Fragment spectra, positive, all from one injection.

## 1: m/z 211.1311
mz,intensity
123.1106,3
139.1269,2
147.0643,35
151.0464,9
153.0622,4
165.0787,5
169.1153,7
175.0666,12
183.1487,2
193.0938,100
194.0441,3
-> Best ion formula, uncertain: C12H19O3+. This scan alone may not settle the call. Some main peaks are unassigned, so the spectrum may be mixed. Eluted at 269 s.

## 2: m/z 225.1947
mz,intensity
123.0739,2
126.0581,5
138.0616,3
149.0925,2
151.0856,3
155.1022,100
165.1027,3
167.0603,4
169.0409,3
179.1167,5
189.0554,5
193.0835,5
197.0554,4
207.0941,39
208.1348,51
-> Best ion formula, uncertain: C13H25N2O+. This scan alone may not settle the call. Some main peaks are unassigned, so the spectrum may be mixed. Eluted at 414 s.

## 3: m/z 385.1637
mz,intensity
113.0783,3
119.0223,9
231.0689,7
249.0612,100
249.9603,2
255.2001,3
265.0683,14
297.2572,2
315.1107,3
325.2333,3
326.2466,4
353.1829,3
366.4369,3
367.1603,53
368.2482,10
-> Composition C22H25O6+; not identified further. This scan alone may not settle the call. Some main peaks are unassigned, so the spectrum may be mixed. Eluted at 445 s.

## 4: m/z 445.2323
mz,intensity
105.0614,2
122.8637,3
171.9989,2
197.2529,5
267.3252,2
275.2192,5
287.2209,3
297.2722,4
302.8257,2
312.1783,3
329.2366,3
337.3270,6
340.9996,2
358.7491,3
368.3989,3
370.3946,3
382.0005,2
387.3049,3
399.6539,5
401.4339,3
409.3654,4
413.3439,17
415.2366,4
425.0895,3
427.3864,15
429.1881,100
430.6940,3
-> Composition C24H33N2O6+; not identified further. Another ion of the same compound would help confirm this. Some main peaks are unassigned, so the spectrum may be mixed. Eluted at 475 s.

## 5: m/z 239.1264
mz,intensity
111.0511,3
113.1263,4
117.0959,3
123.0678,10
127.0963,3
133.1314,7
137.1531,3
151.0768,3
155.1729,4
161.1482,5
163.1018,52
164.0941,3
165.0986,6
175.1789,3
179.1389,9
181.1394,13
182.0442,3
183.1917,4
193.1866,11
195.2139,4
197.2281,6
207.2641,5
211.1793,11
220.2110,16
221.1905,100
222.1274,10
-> Best ion formula, uncertain: C13H19O4+. This scan alone may not settle the call. Some main peaks are unassigned, so the spectrum may be mixed. Eluted at 409 s.

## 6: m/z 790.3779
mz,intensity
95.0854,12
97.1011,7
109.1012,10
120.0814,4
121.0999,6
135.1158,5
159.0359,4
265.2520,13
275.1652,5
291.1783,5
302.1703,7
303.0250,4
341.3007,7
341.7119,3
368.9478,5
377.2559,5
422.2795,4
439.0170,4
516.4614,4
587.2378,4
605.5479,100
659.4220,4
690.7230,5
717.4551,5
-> Composition C44H56NO12+; not identified further. Another ion of the same compound would help confirm this. Some main peaks are unassigned, so the spectrum may be mixed. Eluted at 479 s.

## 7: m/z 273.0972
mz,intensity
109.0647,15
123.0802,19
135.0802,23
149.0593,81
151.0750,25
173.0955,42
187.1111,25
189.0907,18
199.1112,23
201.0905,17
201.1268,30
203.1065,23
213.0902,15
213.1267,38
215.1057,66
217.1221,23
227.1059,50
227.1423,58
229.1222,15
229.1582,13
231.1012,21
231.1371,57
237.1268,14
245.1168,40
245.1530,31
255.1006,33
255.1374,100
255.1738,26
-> No confident match or formula. Eluted at 460 s.

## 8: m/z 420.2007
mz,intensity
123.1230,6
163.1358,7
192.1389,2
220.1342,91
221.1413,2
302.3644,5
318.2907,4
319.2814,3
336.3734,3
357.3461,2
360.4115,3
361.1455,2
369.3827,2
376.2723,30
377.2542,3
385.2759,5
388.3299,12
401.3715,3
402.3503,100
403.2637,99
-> Best ion formula, uncertain: C22H30NO7+. Some main peaks are unassigned, so the spectrum may be mixed. Eluted at 518 s.

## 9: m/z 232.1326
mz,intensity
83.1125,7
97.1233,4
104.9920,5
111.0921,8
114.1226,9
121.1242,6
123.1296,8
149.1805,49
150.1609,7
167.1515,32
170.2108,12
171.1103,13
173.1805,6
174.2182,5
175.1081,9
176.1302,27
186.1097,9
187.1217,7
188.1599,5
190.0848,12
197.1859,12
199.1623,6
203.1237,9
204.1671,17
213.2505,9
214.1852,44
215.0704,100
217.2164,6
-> Mass differences fit C3H6 to 190.0848. Small ions: 111.0921 C6H11N2+. Eluted at 384 s.

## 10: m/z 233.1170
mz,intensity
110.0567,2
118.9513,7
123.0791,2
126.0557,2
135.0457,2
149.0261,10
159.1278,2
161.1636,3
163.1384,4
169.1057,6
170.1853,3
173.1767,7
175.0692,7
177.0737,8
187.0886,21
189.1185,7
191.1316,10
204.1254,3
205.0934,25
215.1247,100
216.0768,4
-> Composition C14H17O3+; not identified further. This scan alone may not settle the call. Some main peaks are unassigned, so the spectrum may be mixed. Eluted at 453 s.

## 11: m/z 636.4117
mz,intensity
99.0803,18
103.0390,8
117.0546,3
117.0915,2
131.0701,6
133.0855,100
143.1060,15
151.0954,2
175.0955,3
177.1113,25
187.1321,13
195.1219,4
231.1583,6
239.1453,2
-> Best ion formula, uncertain: C28H62NO14+. Eluted at 257 s.
Ranked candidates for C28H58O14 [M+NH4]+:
  OCCOCCOCCOCCOCCOCCOCCCCOCCOCCOCCOCCOCCOCCO (in silico), p=8%
  OCCOCCOCCOCCOCCOCCCCOCCOCCOCCOCCOCCOCCOCCO (in silico), p=3%
  none of these, p=89%
Peaks:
  m/z 99.0803 C6H11O+
  m/z 103.0390 C4H7O3+
  m/z 131.0701 C6H11O3+
  m/z 133.0855 C6H13O3+
  m/z 143.1060 C8H15O2+
  m/z 177.1113 C8H17O4+
  m/z 187.1321 C10H19O3+
  m/z 195.1219 C8H19O5+
  m/z 231.1583 C12H23O4+

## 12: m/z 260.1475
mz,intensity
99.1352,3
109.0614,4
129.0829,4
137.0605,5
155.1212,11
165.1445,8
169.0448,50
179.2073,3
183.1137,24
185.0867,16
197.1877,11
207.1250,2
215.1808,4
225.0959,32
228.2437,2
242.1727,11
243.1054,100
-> Composition C12H22NO5+; not identified further. This scan alone may not settle the call. Some main peaks are unassigned, so the spectrum may be mixed. Eluted at 260 s.

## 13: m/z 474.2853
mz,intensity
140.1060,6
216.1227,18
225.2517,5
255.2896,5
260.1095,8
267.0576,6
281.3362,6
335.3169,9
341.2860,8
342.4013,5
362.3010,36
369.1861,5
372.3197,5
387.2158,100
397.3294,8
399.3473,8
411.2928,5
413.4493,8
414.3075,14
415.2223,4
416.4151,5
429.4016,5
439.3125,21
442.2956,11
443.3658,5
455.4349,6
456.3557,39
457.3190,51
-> Best ion formula, uncertain: C28H36N5O2+. Eluted at 460 s.

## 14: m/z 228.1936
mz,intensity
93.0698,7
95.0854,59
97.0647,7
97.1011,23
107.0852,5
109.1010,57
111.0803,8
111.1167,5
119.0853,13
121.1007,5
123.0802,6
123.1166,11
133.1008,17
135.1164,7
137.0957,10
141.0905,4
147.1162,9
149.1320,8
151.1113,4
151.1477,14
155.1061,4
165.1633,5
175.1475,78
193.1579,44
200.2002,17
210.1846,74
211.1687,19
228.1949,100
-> Best ion formula, uncertain: C13H26NO2+. This scan alone may not settle the call. Eluted at 409 s.
Peaks:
  m/z 93.0698 C7H9+
  m/z 95.0854 C7H11+
  m/z 97.0647 C6H9O+
  m/z 97.1011 C7H13+
  m/z 107.0852 C8H11+
  m/z 109.1010 C8H13+
  m/z 111.0803 C7H11O+
  m/z 111.1167 C8H15+
  m/z 119.0853 C9H11+
  m/z 121.1007 C9H13+
  m/z 123.0802 C8H11O+
  m/z 123.1166 C9H15+
  m/z 133.1008 C10H13+ (loss of C3H13NO2)
  m/z 135.1164 C10H15+ (loss of C3H11NO2)
  m/z 141.0905 C8H13O2+ (loss of C5H13N)
  m/z 147.1162 C11H15+ (loss of C2H11NO2)
  m/z 149.1320 C11H17+ (loss of C2H9NO2)
  m/z 151.1113 C10H15O+ (loss of C3H11NO)
  m/z 151.1477 C11H19+ (loss of C2H7NO2)
  m/z 155.1061 C9H15O2+ (loss of C4H11N)
  m/z 165.1633 C12H21+ (loss of CH5NO2)
  m/z 175.1475 C13H19+ (loss of 2 H2O + NH3)
  m/z 193.1579 C13H21O+ (loss of H2O + NH3)
  m/z 200.2002 C12H26NO+ (loss of CO)
  m/z 210.1846 C13H24NO+ (loss of H2O)
  m/z 211.1687 C13H23O2+ (loss of NH3)
  m/z 228.1949 precursor

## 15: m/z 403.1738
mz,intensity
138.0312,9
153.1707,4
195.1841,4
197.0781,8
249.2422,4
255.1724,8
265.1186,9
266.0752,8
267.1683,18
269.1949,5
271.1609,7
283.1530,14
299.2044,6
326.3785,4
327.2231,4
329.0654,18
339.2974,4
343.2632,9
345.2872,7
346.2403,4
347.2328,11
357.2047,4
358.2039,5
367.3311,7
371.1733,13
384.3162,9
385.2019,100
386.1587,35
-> Best ion formula, uncertain: C22H27O7+. Eluted at 421 s.

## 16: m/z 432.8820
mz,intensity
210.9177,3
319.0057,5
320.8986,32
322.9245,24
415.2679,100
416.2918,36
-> Reads as inorganic or metal-containing ion. This scan alone may not settle the call. Eluted at 219 s.

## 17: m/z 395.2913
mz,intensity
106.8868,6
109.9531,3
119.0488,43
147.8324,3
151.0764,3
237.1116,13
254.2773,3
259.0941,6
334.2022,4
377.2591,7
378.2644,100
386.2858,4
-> Mass differences fit NH3 to 378.2644. Candidate ion formulas, none certain: C22H39N2O4+ (score 0.69, explains 52%). Under C22H39N2O4+: peaks explained: 378.2644 C22H36NO4+, 237.1116 C13H17O4+, 119.0488 C8H7O+. Eluted at 542 s.

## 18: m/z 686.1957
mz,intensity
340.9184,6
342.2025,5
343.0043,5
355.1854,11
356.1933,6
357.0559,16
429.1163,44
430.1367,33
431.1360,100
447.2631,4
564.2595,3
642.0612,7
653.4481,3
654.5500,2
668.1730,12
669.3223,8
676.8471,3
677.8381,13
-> Reads as siloxane background ion. This scan alone may not settle the call. Eluted at 220 s.

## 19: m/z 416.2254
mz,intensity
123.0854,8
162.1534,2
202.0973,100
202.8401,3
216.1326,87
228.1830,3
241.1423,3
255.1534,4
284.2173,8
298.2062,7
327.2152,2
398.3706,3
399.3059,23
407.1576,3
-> Composition C20H34NO8+; not identified further. This scan alone may not settle the call. Eluted at 235 s.

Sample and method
Organism or sample type: Homo sapiens
Acquired on: LTQ Orbitrap Velos
Study design: Lipidomics of primary human lung fibroblasts infected with recombinant MERS coronavirus (icMERS-CoV) or mock-infected, sampled over a 0 to 48 h time course. The design aims to capture host lipid responses to infection.
Preparation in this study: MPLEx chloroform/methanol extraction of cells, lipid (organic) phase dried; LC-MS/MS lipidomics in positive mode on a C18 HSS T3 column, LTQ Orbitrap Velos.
Run details: method: lipidomics LC-MS/MS, HSST3 column, positive mode; time: 36 h; treatment: mock infection (control); material: primary lung fibroblasts
Dataset: Primary human fibroblasts Lipidome response to an icMERS coronavirus (GNPS)
MassIVE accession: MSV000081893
